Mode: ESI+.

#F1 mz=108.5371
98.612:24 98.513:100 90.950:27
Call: Likely inorganic or metal-containing ion. This scan alone may not settle the call. (p = 0.77). It comes off at 78 s.

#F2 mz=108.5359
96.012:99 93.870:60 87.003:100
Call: Likely inorganic or metal-containing ion. This scan alone may not settle the call. (p = 0.76). It comes off at 87 s.

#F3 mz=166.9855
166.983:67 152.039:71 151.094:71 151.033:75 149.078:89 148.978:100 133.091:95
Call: Likely inorganic or metal-containing ion. This scan alone may not settle the call. (p = 0.68). It comes off at 88 s.

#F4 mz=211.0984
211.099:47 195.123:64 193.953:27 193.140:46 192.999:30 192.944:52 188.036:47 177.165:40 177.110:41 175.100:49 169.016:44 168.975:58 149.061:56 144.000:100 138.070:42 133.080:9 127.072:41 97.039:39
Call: Best ion formula, uncertain: C11H15O4+. This scan alone may not settle the call. Much of the strong signal is not assigned to this ion. It comes off at 89 s.

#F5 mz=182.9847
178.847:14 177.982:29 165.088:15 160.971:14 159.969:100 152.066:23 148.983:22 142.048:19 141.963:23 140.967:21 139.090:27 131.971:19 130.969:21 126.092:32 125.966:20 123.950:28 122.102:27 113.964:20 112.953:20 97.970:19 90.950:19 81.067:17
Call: Likely inorganic or metal-containing ion. This scan alone may not settle the call. (p = 0.78). It comes off at 89 s.

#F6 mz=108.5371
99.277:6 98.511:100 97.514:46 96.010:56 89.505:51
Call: Likely inorganic or metal-containing ion. This scan alone may not settle the call. (p = 0.74). It comes off at 90 s.

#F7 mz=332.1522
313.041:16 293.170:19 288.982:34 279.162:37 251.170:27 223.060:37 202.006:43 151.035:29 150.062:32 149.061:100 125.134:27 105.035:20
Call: Best ion formula, uncertain: C18H22NO5+. This scan alone may not settle the call. Much of the strong signal is not assigned to this ion. It comes off at 90 s.

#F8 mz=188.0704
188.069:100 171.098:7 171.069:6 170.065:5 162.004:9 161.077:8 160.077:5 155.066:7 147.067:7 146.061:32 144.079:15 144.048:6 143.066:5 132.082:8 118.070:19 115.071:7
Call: Ion formula C11H10NO2+; adduct and structure open. It comes off at 91 s.

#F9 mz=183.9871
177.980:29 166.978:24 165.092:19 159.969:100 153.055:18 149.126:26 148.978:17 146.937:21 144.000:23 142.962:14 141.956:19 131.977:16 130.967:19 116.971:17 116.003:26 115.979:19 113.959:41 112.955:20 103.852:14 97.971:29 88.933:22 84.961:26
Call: Likely inorganic or metal-containing ion. This scan alone may not settle the call. (p = 0.76). It comes off at 92 s.

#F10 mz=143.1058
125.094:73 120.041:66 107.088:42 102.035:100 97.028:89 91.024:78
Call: Ion formula C8H15O2+; adduct and structure open. This scan alone may not settle the call. Much of the strong signal is not assigned to this ion. It comes off at 93 s.

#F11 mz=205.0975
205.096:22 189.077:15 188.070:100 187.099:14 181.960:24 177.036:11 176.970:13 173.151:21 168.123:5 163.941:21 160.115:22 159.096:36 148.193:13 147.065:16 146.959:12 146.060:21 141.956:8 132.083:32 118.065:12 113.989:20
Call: Ion C11H13N2O2+, likely [M+H]+ of C11H12N2O2; structure open. It comes off at 95 s.

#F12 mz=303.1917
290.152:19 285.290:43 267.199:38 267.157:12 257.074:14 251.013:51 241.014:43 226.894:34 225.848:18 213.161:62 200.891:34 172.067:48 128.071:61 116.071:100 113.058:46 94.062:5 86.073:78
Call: Fragments with one fitting formula: 116.071 C5H10NO2+. Formula candidates: C14H27N2O5+, score 0.12. It comes off at 100 s.

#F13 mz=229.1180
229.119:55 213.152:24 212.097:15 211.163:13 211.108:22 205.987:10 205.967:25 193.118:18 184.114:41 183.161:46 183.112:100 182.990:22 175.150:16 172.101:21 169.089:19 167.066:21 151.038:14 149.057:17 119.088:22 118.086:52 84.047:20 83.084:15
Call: Ion formula C10H17N2O4+; adduct and structure open. This scan alone may not settle the call. It comes off at 100 s.

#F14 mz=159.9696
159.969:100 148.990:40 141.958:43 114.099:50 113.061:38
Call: Best ion formula, uncertain: C4H2NO4S+. This scan alone may not settle the call. It comes off at 101 s.

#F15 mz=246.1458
231.814:23 231.003:14 230.122:20 229.266:17 229.119:100[C10H17N2O4+] 226.915:26 200.126:24 184.112:17 183.139:29 183.111:85[C9H15N2O2+] 175.094:32 153.087:12[C4H13N2O4+] 151.121:26 144.105:25 132.029:38[C4H6NO4+] 118.085:31[C5H12NO2+]
Call: Best ion formula, uncertain: C10H20N3O4+. This ion alone may not settle the call. (p = 0.81). It comes off at 103 s.

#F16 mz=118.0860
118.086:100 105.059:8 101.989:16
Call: Best ion formula, uncertain: C5H12NO2+. This scan alone may not settle the call. It comes off at 103 s.

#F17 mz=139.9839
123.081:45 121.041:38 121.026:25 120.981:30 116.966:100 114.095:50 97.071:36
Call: Likely inorganic or metal-containing ion. This scan alone may not settle the call. (p = 0.75). It comes off at 104 s.

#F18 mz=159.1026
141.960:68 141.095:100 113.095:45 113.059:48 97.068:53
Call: Best ion formula, uncertain: C8H15O3+. This scan alone may not settle the call. It comes off at 111 s.

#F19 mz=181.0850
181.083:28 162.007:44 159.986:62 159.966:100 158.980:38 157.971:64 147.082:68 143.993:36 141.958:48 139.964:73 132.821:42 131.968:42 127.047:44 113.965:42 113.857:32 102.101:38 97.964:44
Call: Likely inorganic or metal-containing ion. This scan alone may not settle the call. (p = 0.76). It comes off at 112 s.

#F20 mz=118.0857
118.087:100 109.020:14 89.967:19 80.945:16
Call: Best ion formula, uncertain: C5H12NO2+. This scan alone may not settle the call. It comes off at 113 s.

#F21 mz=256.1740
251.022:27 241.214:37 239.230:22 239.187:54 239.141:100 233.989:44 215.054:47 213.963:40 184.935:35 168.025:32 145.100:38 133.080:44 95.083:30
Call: Ion formula C10H26NO6+; adduct and structure open. This scan alone may not settle the call. Much of the strong signal is not assigned to this ion. It comes off at 114 s.

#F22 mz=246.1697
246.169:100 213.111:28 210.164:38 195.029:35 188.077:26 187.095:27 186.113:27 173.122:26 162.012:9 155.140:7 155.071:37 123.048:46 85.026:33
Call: Best ion formula, uncertain: C12H24NO4+. This scan alone may not settle the call. Much of the strong signal is not assigned to this ion. It comes off at 119 s.

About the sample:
Organism: Homo sapiens
Mass spectrometer: maXis
Study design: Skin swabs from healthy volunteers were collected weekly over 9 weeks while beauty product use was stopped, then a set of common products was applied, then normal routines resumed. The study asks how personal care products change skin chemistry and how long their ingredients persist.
Sample metadata: treatment: common beauty products applied; time: week 5.5; method: C18 positive ESI, maXis Q-TOF; material: skin swab, Foot; clinical group: healthy
Data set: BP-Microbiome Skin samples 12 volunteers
